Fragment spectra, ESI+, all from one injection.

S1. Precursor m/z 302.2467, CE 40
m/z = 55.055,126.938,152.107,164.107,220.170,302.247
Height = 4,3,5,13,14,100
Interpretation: Composition C20H32NO+; not identified further. A better scan would help confirm this. It comes off at 3.1 min.
Assigned peaks: 55.055 C4H7+; 152.107 C9H14NO+; 164.107 C10H14NO+; 220.170 C14H22NO+ loss of C6H10; 302.247 precursor
Ranked candidates for C20H31NO [M+H]+: 8% 3-(4-tert-butylphenyl)-N-cyclohexyl-N-methylpropanamide, CN(C(=O)CCc1ccc(C(C)(C)C)cc1)C1CCCCC1; 3% CC(NC(=O)C(C)(C)c1ccc(C(C)(C)C)cc1)C1CCC1; 89% not listed

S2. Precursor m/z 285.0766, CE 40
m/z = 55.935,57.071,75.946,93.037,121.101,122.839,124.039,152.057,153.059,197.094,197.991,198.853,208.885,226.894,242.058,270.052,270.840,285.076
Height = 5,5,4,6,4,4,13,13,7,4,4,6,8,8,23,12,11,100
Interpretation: [M+H]+ of C16H12O5; a weak lead is Acacetin, COc1ccc(-c2cc(=O)c3c(O)cc(O)cc3o2)cc1 or something close to it. The spectrum may be mixed. It comes off at 3.1 min.

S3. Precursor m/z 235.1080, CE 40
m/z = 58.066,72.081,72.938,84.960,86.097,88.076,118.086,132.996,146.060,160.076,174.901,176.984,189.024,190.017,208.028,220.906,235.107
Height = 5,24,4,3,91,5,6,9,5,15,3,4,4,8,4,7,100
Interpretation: C12H15N2O3+; most likely C12H14N2O3 as [M+H]+. No structure assigned. The spectrum may be mixed. It comes off at 3.1 min.

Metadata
Species: Triticum aestivum
Acquired on: Thermo Q Exactive HF-X Orbitrap
Sample: extract: 80% methanol; method: positive polarity, C18; strain: Zhoumai 22; material: grain; chromatography: Reversed phase; Thermo Hypersil GOLD C18 (100 x 2.1mm, 1.9um); cultivar: ZM22
Title: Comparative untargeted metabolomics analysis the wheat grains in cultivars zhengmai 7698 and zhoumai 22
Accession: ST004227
